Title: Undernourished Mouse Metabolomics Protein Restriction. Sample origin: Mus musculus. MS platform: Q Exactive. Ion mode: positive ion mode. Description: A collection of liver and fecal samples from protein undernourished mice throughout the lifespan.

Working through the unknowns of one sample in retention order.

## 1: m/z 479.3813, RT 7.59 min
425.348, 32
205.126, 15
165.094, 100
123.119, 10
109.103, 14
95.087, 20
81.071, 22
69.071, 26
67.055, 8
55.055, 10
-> Mass differences fit 3 H2O to 425.348. Fragments with one fitting formula: 69.071 C5H9+, 67.055 C5H7+, 55.055 C4H7+.

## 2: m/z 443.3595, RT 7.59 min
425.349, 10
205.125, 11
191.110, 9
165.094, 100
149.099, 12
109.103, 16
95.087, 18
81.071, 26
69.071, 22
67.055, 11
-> Mass differences fit H2O to 425.349. Fragments with one fitting formula: 69.071 C5H9+, 67.055 C5H7+.

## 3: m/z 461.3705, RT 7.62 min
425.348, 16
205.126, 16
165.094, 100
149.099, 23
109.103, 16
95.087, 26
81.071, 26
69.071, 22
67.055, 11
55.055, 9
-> Mass differences fit 2 H2O to 425.348. Fragments with one fitting formula: 69.071 C5H9+, 67.055 C5H7+, 55.055 C4H7+.

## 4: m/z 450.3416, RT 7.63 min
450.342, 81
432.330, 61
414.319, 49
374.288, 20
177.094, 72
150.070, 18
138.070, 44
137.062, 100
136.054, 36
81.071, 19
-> Mass differences fit H2O to 432.330, 2 H2O to 414.319. Formula candidates: C27H48NO2S+ (score 0.70, explains 72%). If right, neutral C27H47NO2S, [M+H]+. Assuming C27H48NO2S+: fragment formulas: 432.330 C27H46NOS+, 414.319 C27H44NS+, 374.288 C24H40NS+, 177.094 C8H17O2S+, 137.062 C5H13O2S+, 81.071 C6H9+.

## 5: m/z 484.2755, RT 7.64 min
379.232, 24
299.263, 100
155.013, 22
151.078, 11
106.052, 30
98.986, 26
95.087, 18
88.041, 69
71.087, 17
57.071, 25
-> Fragments with one fitting formula: 71.087 C5H11+, 57.071 C4H9+.

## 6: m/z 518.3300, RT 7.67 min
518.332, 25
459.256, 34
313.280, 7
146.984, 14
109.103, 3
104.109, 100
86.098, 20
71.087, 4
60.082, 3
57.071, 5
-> Tentative composition C24H49NNaO9+. This ion alone may not settle the call. Some main peaks are unassigned, so the spectrum may be mixed.

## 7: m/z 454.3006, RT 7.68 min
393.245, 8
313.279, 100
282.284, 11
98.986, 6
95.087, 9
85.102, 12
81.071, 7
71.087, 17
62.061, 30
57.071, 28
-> Mass differences fit C2H8NO4P to 313.279. Fragments with one fitting formula: 71.087 C5H11+, 62.061 C2H8NO+, 57.071 C4H9+. Formula candidates: C25H44NO4S+ (score 0.34, explains 67%).

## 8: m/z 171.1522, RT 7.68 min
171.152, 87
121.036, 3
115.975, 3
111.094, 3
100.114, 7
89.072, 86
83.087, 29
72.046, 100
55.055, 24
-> Fragments with one fitting formula: 72.046 C3H6NO+, 55.055 C4H7+.

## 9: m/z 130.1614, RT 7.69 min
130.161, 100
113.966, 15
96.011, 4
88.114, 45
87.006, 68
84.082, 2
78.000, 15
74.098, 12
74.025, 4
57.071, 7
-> Mass differences fit C3H6 to 88.114, C4H8 to 74.098. Fragments with one fitting formula: 74.098 C4H12N+, 57.071 C4H9+.

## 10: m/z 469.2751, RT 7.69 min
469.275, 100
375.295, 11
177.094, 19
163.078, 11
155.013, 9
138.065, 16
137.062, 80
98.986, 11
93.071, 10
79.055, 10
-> Fragments with one fitting formula: 79.055 C6H7+.

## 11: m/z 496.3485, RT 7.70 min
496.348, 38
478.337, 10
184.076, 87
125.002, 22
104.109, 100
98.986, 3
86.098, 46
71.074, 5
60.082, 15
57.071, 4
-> Mass differences fit H2O to 478.337. Fragments with one fitting formula: 60.082 C3H10N+.

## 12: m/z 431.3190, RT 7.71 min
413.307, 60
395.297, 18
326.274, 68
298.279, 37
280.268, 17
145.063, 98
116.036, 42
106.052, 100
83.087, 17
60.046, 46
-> Mass differences fit H2O to 413.307, 2 H2O to 395.297. Fragments with one fitting formula: 60.046 C2H6NO+.

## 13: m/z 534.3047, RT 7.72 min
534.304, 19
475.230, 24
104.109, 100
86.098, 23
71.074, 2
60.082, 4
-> Tentative composition C24H49KNO9+. This ion alone may not settle the call. Some main peaks are unassigned, so the spectrum may be mixed.

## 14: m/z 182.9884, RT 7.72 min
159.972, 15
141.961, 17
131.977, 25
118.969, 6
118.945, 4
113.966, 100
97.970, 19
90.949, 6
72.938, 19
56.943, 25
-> Reads as inorganic or metal-containing ion.

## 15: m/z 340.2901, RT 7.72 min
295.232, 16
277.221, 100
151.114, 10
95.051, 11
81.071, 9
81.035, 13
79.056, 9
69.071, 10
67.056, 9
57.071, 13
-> Mass differences fit C2H7N to 295.232. Fragments with one fitting formula: 57.071 C4H9+.

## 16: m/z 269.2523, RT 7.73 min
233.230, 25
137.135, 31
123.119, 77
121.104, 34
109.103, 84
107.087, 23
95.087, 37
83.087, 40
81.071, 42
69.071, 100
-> Mass differences fit 2 H2O to 233.230. Fragments with one fitting formula: 69.071 C5H9+.

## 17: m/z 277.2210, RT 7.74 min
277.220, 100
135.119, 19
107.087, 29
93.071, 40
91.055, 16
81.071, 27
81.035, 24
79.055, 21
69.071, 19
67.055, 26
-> Fragments with one fitting formula: 69.071 C5H9+, 67.055 C5H7+.

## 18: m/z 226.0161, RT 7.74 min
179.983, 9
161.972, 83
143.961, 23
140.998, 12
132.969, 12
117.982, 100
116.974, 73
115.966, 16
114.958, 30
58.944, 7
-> Reads as inorganic or metal-containing ion.

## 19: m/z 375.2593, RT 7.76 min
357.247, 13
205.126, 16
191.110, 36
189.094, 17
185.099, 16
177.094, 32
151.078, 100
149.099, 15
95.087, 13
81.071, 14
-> Mass differences fit H2O to 357.247. Fragments with one fitting formula: 81.071 C6H9+. Formula candidates: C20H39O4S+ (score 0.09, explains 83%).

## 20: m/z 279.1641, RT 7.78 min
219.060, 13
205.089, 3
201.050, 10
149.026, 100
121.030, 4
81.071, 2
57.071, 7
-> Fragments with one fitting formula: 57.071 C4H9+. Formula candidates: C13H27O4S+ (score 0.36, explains 59%).

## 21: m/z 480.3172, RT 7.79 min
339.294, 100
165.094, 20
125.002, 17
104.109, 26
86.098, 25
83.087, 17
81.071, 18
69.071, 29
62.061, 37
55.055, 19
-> Fragments with one fitting formula: 69.071 C5H9+, 62.061 C2H8NO+, 55.055 C4H7+.

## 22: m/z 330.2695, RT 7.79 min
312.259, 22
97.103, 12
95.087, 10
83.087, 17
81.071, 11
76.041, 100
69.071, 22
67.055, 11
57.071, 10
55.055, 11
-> Mass differences fit H2O to 312.259. Fragments with one fitting formula: 76.041 C2H6NO2+, 69.071 C5H9+, 67.055 C5H7+, 55.055 C4H7+.

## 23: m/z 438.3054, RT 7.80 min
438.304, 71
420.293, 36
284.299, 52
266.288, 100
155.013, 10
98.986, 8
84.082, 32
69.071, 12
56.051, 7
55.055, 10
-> Mass differences fit H2O to 420.293. Fragments with one fitting formula: 69.071 C5H9+, 56.051 C3H6N+, 55.055 C4H7+.

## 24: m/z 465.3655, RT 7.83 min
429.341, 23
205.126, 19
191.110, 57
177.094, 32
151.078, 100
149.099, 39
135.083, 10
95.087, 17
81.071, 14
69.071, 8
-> Mass differences fit 2 H2O to 429.341. Fragments with one fitting formula: 69.071 C5H9+.

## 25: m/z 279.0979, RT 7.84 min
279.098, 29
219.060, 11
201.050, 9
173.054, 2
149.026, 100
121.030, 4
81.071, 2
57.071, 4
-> Tentative composition C13H15N2O5+. This spectrum alone may not be enough to confirm it.
Assigned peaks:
  201.050 C7H9N2O5+ loss of C6H6
  279.098 C13H15N2O5+ (precursor)

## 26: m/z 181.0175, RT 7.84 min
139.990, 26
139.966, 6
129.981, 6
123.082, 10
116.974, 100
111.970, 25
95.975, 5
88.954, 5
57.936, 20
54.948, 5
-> Reads as inorganic or metal-containing ion.

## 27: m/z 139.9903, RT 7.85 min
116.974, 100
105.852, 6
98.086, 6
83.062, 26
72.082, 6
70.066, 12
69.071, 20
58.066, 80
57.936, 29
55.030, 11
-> Unknown.

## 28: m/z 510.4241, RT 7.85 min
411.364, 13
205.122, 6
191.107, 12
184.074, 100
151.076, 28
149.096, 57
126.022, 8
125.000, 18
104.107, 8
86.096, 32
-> Fragments with one fitting formula: 104.107 C5H14NO+, 86.096 C5H12N+.

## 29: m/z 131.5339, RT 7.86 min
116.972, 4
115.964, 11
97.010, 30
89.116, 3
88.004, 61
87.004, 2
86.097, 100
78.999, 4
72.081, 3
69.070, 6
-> No annotation.

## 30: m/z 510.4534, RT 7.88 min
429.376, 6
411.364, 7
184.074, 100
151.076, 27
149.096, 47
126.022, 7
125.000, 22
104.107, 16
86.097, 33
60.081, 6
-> Formula candidates: C31H60NO4+ (score 0.67, explains 84%). Assuming C31H60NO4+: main product ions: 429.376 C29H49O2+, 411.364 C29H47O+, 151.076 C9H11O2+, 149.096 C10H13O+, 104.107 C5H14NO+, 86.097 C5H12N+, 60.081 C3H10N+.
